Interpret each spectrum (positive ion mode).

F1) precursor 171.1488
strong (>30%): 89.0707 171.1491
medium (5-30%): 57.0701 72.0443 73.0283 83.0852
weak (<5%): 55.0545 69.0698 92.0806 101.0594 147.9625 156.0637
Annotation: Tentatively 3-Cyclohexyl-1,1-dimethylurea, CN(C)C(=O)NC1CCCCC1 (C9H18N2O, [M+H]+). It comes off at 833 s.
Possible structures for C9H18N2O [M+H]+ (probability): 3-Cyclohexyl-1,1-dimethylurea, CN(C)C(=O)NC1CCCCC1 (0.51); something else (0.49)

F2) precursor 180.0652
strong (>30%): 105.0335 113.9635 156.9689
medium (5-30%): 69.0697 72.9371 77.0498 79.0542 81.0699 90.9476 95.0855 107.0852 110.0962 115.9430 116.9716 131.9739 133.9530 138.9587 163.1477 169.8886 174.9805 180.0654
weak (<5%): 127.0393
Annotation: Reads as inorganic or metal-containing ion. It comes off at 834 s.

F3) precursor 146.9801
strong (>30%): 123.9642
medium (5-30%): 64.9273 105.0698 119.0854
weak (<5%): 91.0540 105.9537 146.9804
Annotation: Formula: undetermined. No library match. It comes off at 835 s.

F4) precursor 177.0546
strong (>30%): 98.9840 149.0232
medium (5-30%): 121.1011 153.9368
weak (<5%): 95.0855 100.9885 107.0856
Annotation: Neutral losses: C2H4 to 149.0232. C10H9O3+; most likely C10H8O3 as [M+H]+. No structure assigned. Some main peaks are unassigned, so the spectrum may be mixed. It comes off at 837 s.

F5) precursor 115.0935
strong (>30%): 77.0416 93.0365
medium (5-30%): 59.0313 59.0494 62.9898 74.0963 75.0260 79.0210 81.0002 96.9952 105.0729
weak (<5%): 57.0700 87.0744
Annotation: Formula: undetermined. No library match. It comes off at 838 s.

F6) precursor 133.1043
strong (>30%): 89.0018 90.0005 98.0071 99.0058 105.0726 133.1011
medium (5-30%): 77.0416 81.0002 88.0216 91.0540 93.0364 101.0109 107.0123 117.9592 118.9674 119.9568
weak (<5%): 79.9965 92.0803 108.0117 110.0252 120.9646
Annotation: Neutral losses: C2H4 to 105.0726, C4H8 to 77.0416. Best ion formula, uncertain: C7H17S+. This spectrum alone may not be enough to confirm it. Some main peaks are unassigned, so the spectrum may be mixed. It comes off at 838 s.

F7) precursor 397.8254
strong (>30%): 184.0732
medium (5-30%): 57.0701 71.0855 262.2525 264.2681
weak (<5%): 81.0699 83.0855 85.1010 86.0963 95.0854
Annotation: Fragments with one fitting formula: 71.0855 C5H11+, 57.0701 C4H9+. Formula: undetermined. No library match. It comes off at 838 s.

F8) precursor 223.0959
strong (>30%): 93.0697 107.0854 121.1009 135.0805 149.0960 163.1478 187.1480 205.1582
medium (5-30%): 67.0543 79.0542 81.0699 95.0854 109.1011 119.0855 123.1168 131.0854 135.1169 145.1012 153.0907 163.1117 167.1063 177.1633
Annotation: Neutral losses: C2H2O3 to 149.0960. C12H15O4+; most likely C12H14O4 as [M+H]+. No structure assigned. It comes off at 838 s.
Possible structures for C12H14O4 [M+H]+ (probability): Diethyl phthalate, CCOC(=O)c1ccccc1C(=O)OCC (0.26); something else (0.74)

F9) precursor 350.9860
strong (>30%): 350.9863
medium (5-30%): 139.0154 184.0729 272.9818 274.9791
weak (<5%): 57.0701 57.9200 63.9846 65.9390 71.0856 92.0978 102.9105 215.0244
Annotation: Reads as inorganic or metal-containing ion. It comes off at 839 s.

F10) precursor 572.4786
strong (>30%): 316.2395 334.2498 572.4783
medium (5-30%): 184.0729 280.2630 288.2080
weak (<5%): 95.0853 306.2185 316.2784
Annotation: Formula candidates: C33H67NO4P+, score 0.29. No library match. It comes off at 840 s.

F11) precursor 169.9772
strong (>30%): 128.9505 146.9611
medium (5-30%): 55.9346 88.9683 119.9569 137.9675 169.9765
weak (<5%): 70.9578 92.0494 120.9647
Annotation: Reads as inorganic or metal-containing ion. It comes off at 840 s.

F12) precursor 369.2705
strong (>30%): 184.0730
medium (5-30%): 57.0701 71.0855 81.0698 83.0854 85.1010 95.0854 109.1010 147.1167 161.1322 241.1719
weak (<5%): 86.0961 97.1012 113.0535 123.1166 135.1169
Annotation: Fragments with one fitting formula: 147.1167 C11H15+, 109.1010 C8H13+, 95.0854 C7H11+, 85.1010 C6H13+, 83.0854 C6H11+, 81.0698 C6H9+, 71.0855 C5H11+, 57.0701 C4H9+. Formula: undetermined. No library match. It comes off at 841 s.

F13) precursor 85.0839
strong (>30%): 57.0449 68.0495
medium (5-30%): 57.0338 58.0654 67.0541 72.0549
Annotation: Ion formula C5H10N+; adduct and structure open. What was isolated is the M+1 isotope of that ion. It comes off at 841 s.

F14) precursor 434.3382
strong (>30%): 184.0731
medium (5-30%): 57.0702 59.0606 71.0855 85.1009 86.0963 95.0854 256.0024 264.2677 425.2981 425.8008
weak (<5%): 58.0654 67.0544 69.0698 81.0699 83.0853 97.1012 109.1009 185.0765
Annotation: Fragments with one fitting formula: 95.0854 C7H11+, 86.0963 C5H12N+, 85.1009 C6H13+, 71.0855 C5H11+, 59.0606 C2H7N2+, 57.0702 C4H9+. Formula candidates: C23H49NO4P+, score 0.10. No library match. It comes off at 841 s.

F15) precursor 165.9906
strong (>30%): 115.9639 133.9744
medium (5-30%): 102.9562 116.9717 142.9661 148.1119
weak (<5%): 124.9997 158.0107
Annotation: Reads as inorganic or metal-containing ion. It comes off at 842 s.

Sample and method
Sample origin: Homo sapiens
Preparation in this study: UHPLC-MS/MS on Vanquish with Q-Exactive Orbitrap, positive polarity, data-dependent MS2 with different intensity/exclusion settings (IE0, IE1, IE2); pooled reference materials.
Treatment: nonsmokers
Material: urine
Method: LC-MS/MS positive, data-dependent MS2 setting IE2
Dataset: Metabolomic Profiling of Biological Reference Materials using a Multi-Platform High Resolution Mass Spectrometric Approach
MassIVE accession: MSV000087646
